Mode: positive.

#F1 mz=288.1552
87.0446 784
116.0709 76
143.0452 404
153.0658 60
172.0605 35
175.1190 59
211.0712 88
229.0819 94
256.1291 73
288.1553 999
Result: Best ion formula, uncertain: C12H22N3O5+. Another ion of the same compound would help confirm this. Elutes at 1.0 min.
Assigned peaks: 288.1553 = C12H22N3O5+ precursor | 256.1291 = C11H18N3O4+ (loss of CH4O) | 229.0819 = C9H13N2O5+ (loss of C3H9N) | 211.0712 = C9H11N2O4+ (loss of C3H11NO) | 172.0605 = C7H10NO4+ (loss of C5H12N2O) | 153.0658 = C7H9N2O2+ (loss of C5H13NO3) | 143.0452 = C5H7N2O3+ (loss of C7H15NO2) | 116.0709 = C5H10NO2+ (loss of C7H12N2O3) | 87.0446 = C4H7O2+

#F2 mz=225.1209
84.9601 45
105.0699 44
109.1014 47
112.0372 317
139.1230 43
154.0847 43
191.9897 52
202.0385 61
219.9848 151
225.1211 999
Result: Fragments with one fitting formula: 139.1230 C8H15N2+. Elutes at 1.1 min.

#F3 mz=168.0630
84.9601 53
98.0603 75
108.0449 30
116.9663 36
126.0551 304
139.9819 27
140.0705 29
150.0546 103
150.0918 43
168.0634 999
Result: Fragments with one fitting formula: 126.0551 C6H8NO2+, 98.0603 C5H8NO+. Elutes at 1.1 min.

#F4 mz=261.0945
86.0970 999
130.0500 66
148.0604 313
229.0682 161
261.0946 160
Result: Mass differences fit CH4O to 229.0682. Fragments with one fitting formula: 130.0500 C5H8NO3+, 86.0970 C5H12N+. Elutes at 1.1 min.

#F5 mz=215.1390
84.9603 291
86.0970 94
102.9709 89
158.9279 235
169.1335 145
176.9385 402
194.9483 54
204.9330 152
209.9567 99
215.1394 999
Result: Composition C10H19N2O3+; not identified further. A better scan would help confirm this. Elutes at 1.1 min.

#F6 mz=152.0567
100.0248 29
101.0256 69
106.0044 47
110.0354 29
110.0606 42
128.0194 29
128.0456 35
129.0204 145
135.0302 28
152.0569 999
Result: Composition C5H6N5O+; not identified further. Elutes at 1.1 min.

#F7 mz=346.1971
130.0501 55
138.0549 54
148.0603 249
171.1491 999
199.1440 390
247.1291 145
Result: Tentatively Val-Val-Glu, CC(C)C(N)C(=O)NC(C(=O)NC(CCC(=O)O)C(=O)O)C(C)C or a related isomer (C15H27N3O6, [M+H]+). Likely class: Polypeptides. Elutes at 1.2 min.
Candidates for C15H27N3O6 [M+H]+, with the chance of each: Val-Val-Glu, CC(C)C(N)C(=O)NC(C(=O)NC(CCC(=O)O)C(=O)O)C(C)C, p=0.53 | not listed, p=0.47
Assigned peaks: 247.1291 = C10H19N2O5+ (loss of C5H9NO) | 199.1440 = C10H19N2O2+ (loss of C5H9NO4) | 171.1491 = C9H19N2O+ (loss of C6H9NO5) | 148.0603 = C5H10NO4+ (loss of C10H18N2O2) | 138.0549 = C7H8NO2+ | 130.0501 = C5H8NO3+

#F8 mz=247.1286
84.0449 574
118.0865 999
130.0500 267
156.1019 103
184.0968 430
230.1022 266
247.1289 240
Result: [M+H]+ of C10H18N2O5, probably gamma-glutamylvaline, CC(C)C(NC(=O)CCC(N)C(=O)O)C(=O)O. Likely class: Carboxylic acids and derivatives. Elutes at 1.3 min.
Candidates for C10H18N2O5 [M+H]+, with the chance of each: gamma-glutamylvaline, CC(C)C(NC(=O)CCC(N)C(=O)O)C(=O)O, p=0.72 | 2-amino-5-[[(1S)-1-carboxybutyl]amino]-5-oxopentanoic acid, CCCC(NC(=O)CCC(N)C(=O)O)C(=O)O, p=0.08 | not listed, p=0.20
Assigned peaks: 247.1289 = C10H19N2O5+ precursor | 230.1022 = C10H16NO5+ (loss of NH3) | 184.0968 = C9H14NO3+ (loss of CH5NO2) | 156.1019 = C8H14NO2+ (loss of C2H5NO3) | 130.0500 = C5H8NO3+ (loss of C5H11NO2) | 118.0865 = C5H12NO2+ (loss of C5H7NO3) | 84.0449 = C4H6NO+ (loss of C6H13NO4)

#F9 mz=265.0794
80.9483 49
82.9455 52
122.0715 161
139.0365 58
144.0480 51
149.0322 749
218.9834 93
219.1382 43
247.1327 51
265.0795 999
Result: [M+Na]+ of C10H14N2O5; best candidate, uncertain: Thymidine, Cc1cn(C2CC(O)C(CO)O2)c(=O)[nH]c1=O. Likely class: Pyrimidine nucleosides. Elutes at 1.4 min.
Candidates for C10H14N2O5 [M+Na]+, with the chance of each: Thymidine, Cc1cn(C2CC(O)C(CO)O2)c(=O)[nH]c1=O, p=0.54 | Cc1cn(C2OCC(O)C2CO)c(=O)nc1O, p=0.04 | not listed, p=0.42
Assigned peaks: 265.0795 = C10H14N2NaO5+ precursor | 149.0322 = C5H6N2NaO2+ (loss of C5H8O3) | 139.0365 = C5H8NaO3+ (loss of C5H6N2O2)

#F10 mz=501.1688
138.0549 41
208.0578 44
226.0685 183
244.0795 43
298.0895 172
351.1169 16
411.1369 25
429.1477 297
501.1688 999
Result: [M+Na]+ of C19H30N2O12, probably (NAG)(anNAM)-None, CC(=O)NC1C(OC2C3COC(O3)C(NC(C)=O)C2OC(C)C(=O)O)OC(CO)C(O)C1O. Elutes at 1.5 min.
Candidates for C19H30N2O12 [M+Na]+, with the chance of each: (NAG)(anNAM)-None, CC(=O)NC1C(OC2C3COC(O3)C(NC(C)=O)C2OC(C)C(=O)O)OC(CO)C(O)C1O, p=0.77 | not listed, p=0.23
Assigned peaks: 501.1688 = C19H30N2NaO12+ precursor | 429.1477 = C16H26N2NaO10+ (loss of C3H4O2) | 411.1369 = C16H24N2NaO9+ (loss of C3H6O3) | 351.1169 = C14H20N2NaO7+ (loss of C5H10O5) | 298.0895 = C11H17NNaO7+ | 244.0795 = C8H15NNaO6+ | 226.0685 = C8H13NNaO5+ | 208.0578 = C8H11NNaO4+ | 138.0549 = C7H8NO2+

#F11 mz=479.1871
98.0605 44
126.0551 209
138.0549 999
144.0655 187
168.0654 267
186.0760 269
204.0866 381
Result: Likely (NAG)(NAM)-None, CC(=O)NC1C(OC2C(CO)OC(O)C(NC(C)=O)C2OC(C)C(=O)O)OC(CO)C(O)C1O or a close isomer (C19H32N2O13, [M+H-H2O]+). Likely class: Organooxygen compounds. Elutes at 1.6 min.
Candidates, with the chance of each: (NAG)(NAM)-None, CC(=O)NC1C(OC2C(CO)OC(O)C(NC(C)=O)C2OC(C)C(=O)O)OC(CO)C(O)C1O as [M+H-H2O]+, p=0.48 | (NAG)(anNAM)-None, CC(=O)NC1C(OC2C3COC(O3)C(NC(C)=O)C2OC(C)C(=O)O)OC(CO)C(O)C1O as [M+H]+, p=0.07 | beta-MurNAc-(1->4)-GlcpNAc, CC(=O)NC1C(O)OC(CO)C(OC2OC(CO)C(O)C(OC(C)C(=O)O)C2NC(C)=O)C1O as [M+H-H2O]+, p=0.07 | CC(=O)NC1C(OC(=O)C(C)OC2C(O)C(CO)OC(O)C2NC(C)=O)OC(CO)C(O)C1O as [M+H-H2O]+, p=0.03 | not listed, p=0.35
Assigned peaks: 204.0866 = C8H14NO5+ | 186.0760 = C8H12NO4+ | 168.0654 = C8H10NO3+ | 144.0655 = C6H10NO3+ | 138.0549 = C7H8NO2+ | 126.0551 = C6H8NO2+ | 98.0605 = C5H8NO+

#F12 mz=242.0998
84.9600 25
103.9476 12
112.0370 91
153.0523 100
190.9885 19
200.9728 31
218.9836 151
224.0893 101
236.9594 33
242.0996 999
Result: [M+Na]+ of C9H17NO5; best candidate, uncertain: pantothenic acid, CC(C)(CO)C(O)C(=O)NCCC(=O)O. Elutes at 1.8 min.
Candidates for C9H17NO5 [M+Na]+, with the chance of each: pantothenic acid, CC(C)(CO)C(O)C(=O)NCCC(=O)O, p=0.63 | not listed, p=0.37
Assigned peaks: 242.0996 = C9H17NNaO5+ precursor | 224.0893 = C9H15NNaO4+ (loss of H2O) | 153.0523 = C6H10NaO3+ (loss of C3H7NO2) | 112.0370 = C3H7NNaO2+ (loss of C6H10O3)

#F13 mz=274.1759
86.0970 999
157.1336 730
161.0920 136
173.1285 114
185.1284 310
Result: Likely formula C12H23N3O4 ([M+H]+, ion C12H24N3O4+). Likely class: Polypeptides. Elutes at 2.0 min.
Candidates for C12H23N3O4 [M+H]+, with the chance of each: Ile-Ala-Ala, CCC(C)C(N)C(=O)NC(C)C(=O)NC(C)C(=O)O, p=0.13 | Leu-Ala-Ala, CC(C)CC(N)C(=O)NC(C)C(=O)NC(C)C(=O)O, p=0.07 | Ala-Ile-Ala, CCC(C)C(NC(=O)C(C)N)C(=O)NC(C)C(=O)O, p=0.05 | Ala-Leu-Ala, CC(C)CC(NC(=O)C(C)N)C(=O)NC(C)C(=O)O, p=0.03 | not listed, p=0.72
Assigned peaks: 185.1284 = C9H17N2O2+ (loss of C3H7NO2) | 173.1285 = C8H17N2O2+ (loss of C4H7NO2) | 161.0920 = C6H13N2O3+ (loss of C6H11NO) | 157.1336 = C8H17N2O+ (loss of C4H7NO3) | 86.0970 = C5H12N+ (loss of C7H12N2O4)

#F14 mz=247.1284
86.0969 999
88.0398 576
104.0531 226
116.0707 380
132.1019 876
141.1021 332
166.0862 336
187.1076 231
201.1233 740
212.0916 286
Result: Likely formula C10H18N2O5 ([M+H]+, ion C10H19N2O5+). Likely class: Carboxylic acids and derivatives. Elutes at 2.1 min.
Candidates for C10H18N2O5 [M+H]+, with the chance of each: aspartylleucine, CC(C)CC(NC(=O)C(N)CC(=O)O)C(=O)O, p=0.30 | Asp-Ile, CCC(C)C(NC(=O)C(N)CC(=O)O)C(=O)O, p=0.23 | not listed, p=0.47
Assigned peaks: 212.0916 = C10H14NO4+ (loss of H2O + NH3) | 201.1233 = C9H17N2O3+ (loss of CH2O2) | 187.1076 = C8H15N2O3+ (loss of C2H4O2) | 166.0862 = C9H12NO2+ (loss of CH7NO3) | 141.1021 = C7H13N2O+ (loss of C3H6O4) | 132.1019 = C6H14NO2+ (loss of C4H5NO3) | 116.0707 = C5H10NO2+ (loss of C5H9NO3) | 88.0398 = C3H6NO2+ (loss of C7H13NO3) | 86.0969 = C5H12N+ (loss of C5H7NO5)

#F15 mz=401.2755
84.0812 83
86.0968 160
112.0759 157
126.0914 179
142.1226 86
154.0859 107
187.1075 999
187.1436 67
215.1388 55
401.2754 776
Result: Best ion formula, uncertain: C19H37N4O5+. This spectrum alone may not be enough to confirm it. Elutes at 2.1 min.
Assigned peaks: 401.2754 = C19H37N4O5+ precursor | 215.1388 = C10H19N2O3+ (loss of C9H18N2O2) | 187.1436 = C9H19N2O2+ | 187.1075 = C8H15N2O3+ | 154.0859 = C8H12NO2+ | 142.1226 = C8H16NO+ | 126.0914 = C7H12NO+ | 112.0759 = C6H10NO+ | 86.0968 = C5H12N+ | 84.0812 = C5H10N+

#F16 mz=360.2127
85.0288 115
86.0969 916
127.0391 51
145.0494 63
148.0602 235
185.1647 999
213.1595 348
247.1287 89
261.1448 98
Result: Tentatively Ile-Val-Glu, CCC(C)C(N)C(=O)NC(C(=O)NC(CCC(=O)O)C(=O)O)C(C)C or a related isomer (C16H29N3O6, [M+H]+). Likely class: Polypeptides. Elutes at 2.3 min.
Candidates for C16H29N3O6 [M+H]+, with the chance of each: Leu-Val-Glu, CC(C)CC(N)C(=O)NC(C(=O)NC(CCC(=O)O)C(=O)O)C(C)C, p=0.18 | Ile-Val-Glu, CCC(C)C(N)C(=O)NC(C(=O)NC(CCC(=O)O)C(=O)O)C(C)C, p=0.09 | Val-Leu-Glu, CC(C)CC(NC(=O)C(N)C(C)C)C(=O)NC(CCC(=O)O)C(=O)O, p=0.04 | not listed, p=0.69
Assigned peaks: 261.1448 = C11H21N2O5+ (loss of C5H9NO) | 247.1287 = C10H19N2O5+ (loss of C6H11NO) | 213.1595 = C11H21N2O2+ (loss of C5H9NO4) | 185.1647 = C10H21N2O+ (loss of C6H9NO5) | 148.0602 = C5H10NO4+ | 145.0494 = C6H9O4+ | 127.0391 = C6H7O3+ | 86.0969 = C5H12N+ | 85.0288 = C4H5O2+

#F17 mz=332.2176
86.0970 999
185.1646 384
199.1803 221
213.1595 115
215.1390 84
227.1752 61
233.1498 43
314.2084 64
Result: Likely formula C15H29N3O5 ([M+H]+, ion C15H30N3O5+). Likely class: Polypeptides. Elutes at 2.4 min.
Candidates for C15H29N3O5 [M+H]+, with the chance of each: Ile-Ile-Ser, CCC(C)C(N)C(=O)NC(C(=O)NC(CO)C(=O)O)C(C)CC, p=0.09 | Ile-Leu-Ser, CCC(C)C(N)C(=O)NC(CC(C)C)C(=O)NC(CO)C(=O)O, p=0.08 | Leu-Ile-Ser, CCC(C)C(NC(=O)C(N)CC(C)C)C(=O)NC(CO)C(=O)O, p=0.07 | Leu-Leu-Ser, CC(C)CC(N)C(=O)NC(CC(C)C)C(=O)NC(CO)C(=O)O, p=0.05 | not listed, p=0.71
Assigned peaks: 314.2084 = C15H28N3O4+ (loss of H2O) | 233.1498 = C10H21N2O4+ (loss of C5H9NO) | 227.1752 = C12H23N2O2+ (loss of C3H7NO3) | 215.1390 = C10H19N2O3+ (loss of C5H11NO2) | 213.1595 = C11H21N2O2+ (loss of C4H9NO3) | 199.1803 = C11H23N2O+ (loss of C4H7NO4) | 185.1646 = C10H21N2O+ (loss of C5H9NO4) | 86.0970 = C5H12N+

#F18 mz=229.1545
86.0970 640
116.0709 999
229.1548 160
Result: Likely formula C11H20N2O3 ([M+H]+, ion C11H21N2O3+). Likely class: Carboxylic acids and derivatives. Elutes at 2.4 min.
Candidates for C11H20N2O3 [M+H]+, with the chance of each: H-Ile-Pro-OH, CCC(C)C(N)C(=O)N1CCCC1C(=O)O, p=0.29 | Leucylproline, CC(C)CC(N)C(=O)N1CCCC1C(=O)O, p=0.17 | not listed, p=0.54
Assigned peaks: 229.1548 = C11H21N2O3+ precursor | 116.0709 = C5H10NO2+ (loss of C6H11NO) | 86.0970 = C5H12N+ (loss of C6H9NO3)

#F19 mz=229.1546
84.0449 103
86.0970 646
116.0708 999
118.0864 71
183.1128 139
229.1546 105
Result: Tentatively H-Ile-Pro-OH, CCC(C)C(N)C(=O)N1CCCC1C(=O)O or a related isomer (C11H20N2O3, [M+H]+). Elutes at 2.5 min.
Candidates for C11H20N2O3 [M+H]+, with the chance of each: H-Ile-Pro-OH, CCC(C)C(N)C(=O)N1CCCC1C(=O)O, p=0.18 | Leucylproline, CC(C)CC(N)C(=O)N1CCCC1C(=O)O, p=0.14 | not listed, p=0.68
Assigned peaks: 229.1546 = C11H21N2O3+ precursor | 183.1128 = C9H15N2O2+ (loss of C2H6O) | 118.0864 = C5H12NO2+ (loss of C6H9NO) | 116.0708 = C5H10NO2+ (loss of C6H11NO) | 86.0970 = C5H12N+ (loss of C6H9NO3) | 84.0449 = C4H6NO+ (loss of C7H15NO2)

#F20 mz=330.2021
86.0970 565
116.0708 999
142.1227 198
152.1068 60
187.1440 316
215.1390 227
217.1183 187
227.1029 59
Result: Tentatively Ile-Thr-Pro, CCC(C)C(N)C(=O)NC(C(=O)N1CCCC1C(=O)O)C(C)O or a related isomer (C15H27N3O5, [M+H]+). Elutes at 2.5 min.
Candidates for C15H27N3O5 [M+H]+, with the chance of each: Ile-Thr-Pro, CCC(C)C(N)C(=O)NC(C(=O)N1CCCC1C(=O)O)C(C)O, p=0.25 | Leu-Thr-Pro, CC(C)CC(N)C(=O)NC(C(=O)N1CCCC1C(=O)O)C(C)O, p=0.13 | not listed, p=0.62
Assigned peaks: 227.1029 = C10H15N2O4+ (loss of C5H13NO) | 217.1183 = C9H17N2O4+ (loss of C6H11NO) | 215.1390 = C10H19N2O3+ (loss of C5H9NO2) | 187.1440 = C9H19N2O2+ (loss of C6H9NO3) | 152.1068 = C9H14NO+ (loss of C6H14N2O4) | 142.1227 = C8H16NO+ (loss of C7H12N2O4) | 116.0708 = C5H10NO2+ | 86.0970 = C5H12N+

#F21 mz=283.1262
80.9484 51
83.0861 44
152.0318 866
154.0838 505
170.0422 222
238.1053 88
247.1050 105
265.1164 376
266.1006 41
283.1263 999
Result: Tentatively gamma-Glutamylleucine, CC(C)CC(NC(=O)CCC(N)C(=O)O)C(=O)O or a related isomer (C11H20N2O5, [M+Na]+). Likely class: Carboxylic acids and derivatives. Elutes at 2.5 min.
Candidates for C11H20N2O5 [M+Na]+, with the chance of each: gamma-Glutamylleucine, CC(C)CC(NC(=O)CCC(N)C(=O)O)C(=O)O, p=0.15 | gamma-Glu-Ile, CCC(C)C(NC(=O)CCC(N)C(=O)O)C(=O)O, p=0.05 | not listed, p=0.80
Assigned peaks: 283.1263 = C11H20N2NaO5+ precursor | 266.1006 = C11H17NNaO5+ (loss of NH3) | 265.1164 = C11H18N2NaO4+ (loss of H2O) | 238.1053 = C10H17NNaO4+ (loss of CH3NO) | 170.0422 = C5H9NNaO4+ (loss of C6H11NO) | 154.0838 = C6H13NNaO2+ (loss of C5H7NO3) | 152.0318 = C5H7NNaO3+ (loss of C6H13NO2) | 83.0861 = C6H11+

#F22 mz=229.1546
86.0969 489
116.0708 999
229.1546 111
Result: Likely formula C11H20N2O3 ([M+H]+, ion C11H21N2O3+). Elutes at 2.6 min.
Candidates for C11H20N2O3 [M+H]+, with the chance of each: H-Ile-Pro-OH, CCC(C)C(N)C(=O)N1CCCC1C(=O)O, p=0.29 | Leucylproline, CC(C)CC(N)C(=O)N1CCCC1C(=O)O, p=0.17 | not listed, p=0.54
Assigned peaks: 229.1546 = C11H21N2O3+ precursor | 116.0708 = C5H10NO2+ (loss of C6H11NO) | 86.0969 = C5H12N+ (loss of C6H9NO3)

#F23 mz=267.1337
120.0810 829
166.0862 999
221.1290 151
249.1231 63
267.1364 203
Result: Likely H-Thr-Phe-OH, CC(O)C(N)C(=O)NC(Cc1ccccc1)C(=O)O or a close isomer (C13H18N2O4, [M+H]+). Likely class: Carboxylic acids and derivatives. Elutes at 2.6 min.
Candidates for C13H18N2O4 [M+H]+, with the chance of each: H-Thr-Phe-OH, CC(O)C(N)C(=O)NC(Cc1ccccc1)C(=O)O, p=0.86 | not listed, p=0.14
Assigned peaks: 267.1364 = C13H19N2O4+ precursor | 249.1231 = C13H17N2O3+ (loss of H2O) | 221.1290 = C12H17N2O2+ (loss of CH2O2) | 166.0862 = C9H12NO2+ (loss of C4H7NO2) | 120.0810 = C8H10N+ (loss of C5H9NO4)

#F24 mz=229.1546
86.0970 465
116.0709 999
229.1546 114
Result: Likely formula C11H20N2O3 ([M+H]+, ion C11H21N2O3+). Likely class: Carboxylic acids and derivatives. Elutes at 2.7 min.
Candidates for C11H20N2O3 [M+H]+, with the chance of each: H-Ile-Pro-OH, CCC(C)C(N)C(=O)N1CCCC1C(=O)O, p=0.29 | Leucylproline, CC(C)CC(N)C(=O)N1CCCC1C(=O)O, p=0.17 | not listed, p=0.54
Assigned peaks: 229.1546 = C11H21N2O3+ precursor | 116.0709 = C5H10NO2+ (loss of C6H11NO) | 86.0970 = C5H12N+ (loss of C6H9NO3)

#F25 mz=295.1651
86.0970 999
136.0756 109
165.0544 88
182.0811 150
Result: Tentatively H-Leu-Tyr-OH, CC(C)CC(N)C(=O)NC(Cc1ccc(O)cc1)C(=O)O or a related isomer (C15H22N2O4, [M+H]+). Elutes at 2.9 min.
Candidates for C15H22N2O4 [M+H]+, with the chance of each: H-Leu-Tyr-OH, CC(C)CC(N)C(=O)NC(Cc1ccc(O)cc1)C(=O)O, p=0.65 | Ile-Tyr, CCC(C)C(N)C(=O)NC(Cc1ccc(O)cc1)C(=O)O, p=0.11 | not listed, p=0.24
Assigned peaks: 182.0811 = C9H12NO3+ (loss of C6H11NO) | 165.0544 = C9H9O3+ (loss of C6H14N2O) | 136.0756 = C8H10NO+ (loss of C7H13NO3) | 86.0970 = C5H12N+

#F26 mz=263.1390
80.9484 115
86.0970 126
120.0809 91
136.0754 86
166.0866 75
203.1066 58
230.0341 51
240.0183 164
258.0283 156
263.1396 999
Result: Composition C14H19N2O3+; not identified further. A better scan would help confirm this. Elutes at 3.0 min.

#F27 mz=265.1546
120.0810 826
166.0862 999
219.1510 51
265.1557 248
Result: Tentatively 2-(5-aminopentanoylamino)-3-phenylpropanoic acid, NCCCCC(=O)NC(Cc1ccccc1)C(=O)O or a related isomer (C14H20N2O3, [M+H]+). Elutes at 3.4 min.
Candidates for C14H20N2O3 [M+H]+, with the chance of each: 2-(5-aminopentanoylamino)-3-phenylpropanoic acid, NCCCCC(=O)NC(Cc1ccccc1)C(=O)O, p=0.24 | 2-(4-aminopentanoylamino)-3-phenylpropanoic acid, CC(N)CCC(=O)NC(Cc1ccccc1)C(=O)O, p=0.11 | 2-[(4-amino-2-methylbutanoyl)amino]-3-phenylpropanoic acid, CC(CCN)C(=O)NC(Cc1ccccc1)C(=O)O, p=0.04 | not listed, p=0.61
Assigned peaks: 265.1557 = C14H21N2O3+ precursor | 166.0862 = C9H12NO2+ (loss of C5H9NO) | 120.0810 = C8H10N+ (loss of C6H11NO3)

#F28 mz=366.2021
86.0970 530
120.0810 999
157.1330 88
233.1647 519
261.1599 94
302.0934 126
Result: Tentatively Phe-Leu-Ser, CC(C)CC(NC(=O)C(N)Cc1ccccc1)C(=O)NC(CO)C(=O)O or a related isomer (C18H27N3O5, [M+H]+). Elutes at 3.5 min.
Candidates for C18H27N3O5 [M+H]+, with the chance of each: Phe-Ile-Ser, CCC(C)C(NC(=O)C(N)Cc1ccccc1)C(=O)NC(CO)C(=O)O, p=0.17 | Phe-Leu-Ser, CC(C)CC(NC(=O)C(N)Cc1ccccc1)C(=O)NC(CO)C(=O)O, p=0.17 | Leu-Phe-Ser, CC(C)CC(N)C(=O)NC(Cc1ccccc1)C(=O)NC(CO)C(=O)O, p=0.03 | not listed, p=0.63
Assigned peaks: 261.1599 = C15H21N2O2+ (loss of C3H7NO3) | 233.1647 = C14H21N2O+ (loss of C4H7NO4) | 157.1330 = C8H17N2O+ | 120.0810 = C8H10N+ | 86.0970 = C5H12N+

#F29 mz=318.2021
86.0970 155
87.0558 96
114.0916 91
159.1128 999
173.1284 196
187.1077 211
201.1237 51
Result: Likely formula C14H27N3O5 ([M+H]+, ion C14H28N3O5+). Likely class: Carboxylic acids and derivatives. Elutes at 3.5 min.
Candidates for C14H27N3O5 [M+H]+, with the chance of each: Ser-Val-Leu, CC(C)CC(NC(=O)C(NC(=O)C(N)CO)C(C)C)C(=O)O, p=0.25 | Ser-Val-Ile, CCC(C)C(NC(=O)C(NC(=O)C(N)CO)C(C)C)C(=O)O, p=0.12 | not listed, p=0.63
Assigned peaks: 201.1237 = C9H17N2O3+ (loss of C5H11NO2) | 187.1077 = C8H15N2O3+ (loss of C6H13NO2) | 173.1284 = C8H17N2O2+ (loss of C6H11NO3) | 159.1128 = C7H15N2O2+ (loss of C7H13NO3) | 114.0916 = C6H12NO+ | 87.0558 = C3H7N2O+ | 86.0970 = C5H12N+

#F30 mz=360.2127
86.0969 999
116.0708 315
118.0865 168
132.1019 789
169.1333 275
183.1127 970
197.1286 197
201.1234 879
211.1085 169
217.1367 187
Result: Tentatively Glu-Val-Ile, CCC(C)C(NC(=O)C(NC(=O)C(N)CCC(=O)O)C(C)C)C(=O)O or a related isomer (C16H29N3O6, [M+H]+). Elutes at 3.5 min.
Candidates for C16H29N3O6 [M+H]+, with the chance of each: Glu-Val-Ile, CCC(C)C(NC(=O)C(NC(=O)C(N)CCC(=O)O)C(C)C)C(=O)O, p=0.25 | Glu-Val-Leu, CC(C)CC(NC(=O)C(NC(=O)C(N)CCC(=O)O)C(C)C)C(=O)O, p=0.13 | not listed, p=0.62
Assigned peaks: 211.1085 = C10H15N2O3+ (loss of C6H15NO3) | 201.1234 = C9H17N2O3+ (loss of C7H13NO3) | 197.1286 = C10H17N2O2+ (loss of C6H13NO4) | 183.1127 = C9H15N2O2+ (loss of C7H15NO4) | 169.1333 = C9H17N2O+ (loss of C7H13NO5) | 132.1019 = C6H14NO2+ | 118.0865 = C5H12NO2+ | 116.0708 = C5H10NO2+ | 86.0969 = C5H12N+

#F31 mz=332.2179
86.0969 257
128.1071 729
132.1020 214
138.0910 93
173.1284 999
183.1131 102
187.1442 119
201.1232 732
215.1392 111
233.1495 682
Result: Likely formula C15H29N3O5 ([M+H]+, ion C15H30N3O5+). Likely class: Polypeptides. Elutes at 3.7 min.
Candidates for C15H29N3O5 [M+H]+, with the chance of each: Val-Thr-Ile, CCC(C)C(NC(=O)C(NC(=O)C(N)C(C)C)C(C)O)C(=O)O, p=0.08 | Val-Thr-Leu, CC(C)CC(NC(=O)C(NC(=O)C(N)C(C)C)C(C)O)C(=O)O, p=0.06 | not listed, p=0.86
Assigned peaks: 233.1495 = C10H21N2O4+ (loss of C5H9NO) | 215.1392 = C10H19N2O3+ (loss of C5H11NO2) | 201.1232 = C9H17N2O3+ (loss of C6H13NO2) | 187.1442 = C9H19N2O2+ (loss of C6H11NO3) | 183.1131 = C9H15N2O2+ (loss of C6H15NO3) | 173.1284 = C8H17N2O2+ (loss of C7H13NO3) | 138.0910 = C8H12NO+ (loss of C7H18N2O4) | 132.1020 = C6H14NO2+ | 128.1071 = C7H14NO+ | 86.0969 = C5H12N+

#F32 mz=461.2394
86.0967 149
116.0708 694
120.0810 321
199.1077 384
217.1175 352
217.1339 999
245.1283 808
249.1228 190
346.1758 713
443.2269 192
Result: Likely formula C23H32N4O6 ([M+H]+, ion C23H33N4O6+). Elutes at 3.8 min.
Candidates for C23H32N4O6 [M+H]+, with the chance of each: CC(O)C(NC(=O)C(Cc1ccccc1)NC(=O)C1CCCN1)C(=O)N1CCCC1C(=O)O (in silico), p=0.09 | CC(O)C(NC(=O)C1CCCN1C(=O)C(N)Cc1ccccc1)C(=O)N1CCCC1C(=O)O (in silico), p=0.08 | not listed, p=0.83
Assigned peaks: 346.1758 = C18H24N3O4+ (loss of C5H9NO2) | 249.1228 = C13H17N2O3+ | 245.1283 = C14H17N2O2+ | 217.1339 = C13H17N2O+ | 199.1077 = C9H15N2O3+ | 120.0810 = C8H10N+ | 116.0708 = C5H10NO2+ | 86.0967 = C5H12N+

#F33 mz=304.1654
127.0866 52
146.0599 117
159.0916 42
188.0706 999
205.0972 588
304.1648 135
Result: Tentatively Val-trp, CC(C)C(N)C(=O)NC(Cc1c[nH]c2ccccc12)C(=O)O or a related isomer (C16H21N3O3, [M+H]+). Elutes at 3.9 min.
Candidates for C16H21N3O3 [M+H]+, with the chance of each: Val-trp, CC(C)C(N)C(=O)NC(Cc1c[nH]c2ccccc12)C(=O)O, p=0.62 | 2-(2-aminopentanoylamino)-3-(1H-indol-3-yl)propanoic acid, CCCC(N)C(=O)NC(Cc1c[nH]c2ccccc12)C(=O)O, p=0.05 | NCCCCC(=O)NC(Cc1c[nH]c2ccccc12)C(=O)O (in silico), p=0.03 | not listed, p=0.30
Assigned peaks: 304.1648 = C16H22N3O3+ precursor | 205.0972 = C11H13N2O2+ (loss of C5H9NO) | 188.0706 = C11H10NO2+ (loss of C5H12N2O) | 159.0916 = C10H11N2+ (loss of C6H11NO3) | 146.0599 = C9H8NO+ (loss of C7H14N2O2) | 127.0866 = C6H11N2O+ (loss of C10H11NO2)

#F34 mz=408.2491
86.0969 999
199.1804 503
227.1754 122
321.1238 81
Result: Tentatively Leu-Ile-Tyr, CCC(C)C(NC(=O)C(N)CC(C)C)C(=O)NC(Cc1ccc(O)cc1)C(=O)O or a related isomer (C21H33N3O5, [M+H]+). Likely class: Polypeptides. Elutes at 4.0 min.
Candidates for C21H33N3O5 [M+H]+, with the chance of each: Leu-Leu-Tyr, CC(C)CC(N)C(=O)NC(CC(C)C)C(=O)NC(Cc1ccc(O)cc1)C(=O)O, p=0.16 | Ile-Leu-Tyr, CCC(C)C(N)C(=O)NC(CC(C)C)C(=O)NC(Cc1ccc(O)cc1)C(=O)O, p=0.09 | Leu-Ile-Tyr, CCC(C)C(NC(=O)C(N)CC(C)C)C(=O)NC(Cc1ccc(O)cc1)C(=O)O, p=0.06 | Ile-Ile-Tyr, CCC(C)C(N)C(=O)NC(C(=O)NC(Cc1ccc(O)cc1)C(=O)O)C(C)CC, p=0.04 | not listed, p=0.65
Assigned peaks: 227.1754 = C12H23N2O2+ (loss of C9H11NO3) | 199.1804 = C11H23N2O+ | 86.0969 = C5H12N+

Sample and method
Source given for the study: environmental samples
Instrument: Q Exactive
Preparation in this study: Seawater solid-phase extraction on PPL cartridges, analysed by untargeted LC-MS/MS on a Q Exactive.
Extract: PPL solid-phase extraction
Material: coastal sea water DOM
Dataset: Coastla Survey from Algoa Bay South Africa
